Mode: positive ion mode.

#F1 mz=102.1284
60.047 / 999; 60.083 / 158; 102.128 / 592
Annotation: Ion formula probably C6H16N+. Much of the strong signal is not assigned to this ion. Eluted at 497 s.

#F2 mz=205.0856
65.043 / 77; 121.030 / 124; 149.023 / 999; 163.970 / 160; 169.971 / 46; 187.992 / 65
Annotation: [M+H-H2O]+ of C12H14O4; probably Monobutyl phthalate, CCCCOC(=O)c1ccccc1C(=O)O or a near isomer. Eluted at 502 s.
Candidates for C12H14O4 [M+H-H2O]+, with the chance of each: Monobutyl phthalate, CCCCOC(=O)c1ccccc1C(=O)O (39%) | none of these (61%)
Peaks: m/z 149.023 C8H5O3+ loss of C4H8

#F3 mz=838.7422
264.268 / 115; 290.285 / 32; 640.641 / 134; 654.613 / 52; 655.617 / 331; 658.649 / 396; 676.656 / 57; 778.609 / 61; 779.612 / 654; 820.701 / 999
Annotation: Ion formula probably C51H100NO7+. This scan alone may not settle the call. Eluted at 506 s.

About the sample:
Species: Mus musculus
Study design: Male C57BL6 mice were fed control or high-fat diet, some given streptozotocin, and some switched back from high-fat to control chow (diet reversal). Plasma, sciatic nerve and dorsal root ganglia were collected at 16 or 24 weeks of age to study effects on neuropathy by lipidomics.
Strain: C57BL/6
Material: sciatic nerve
Treatment: high-fat diet, diet reversed to control
Time: 24 weeks of age
Study: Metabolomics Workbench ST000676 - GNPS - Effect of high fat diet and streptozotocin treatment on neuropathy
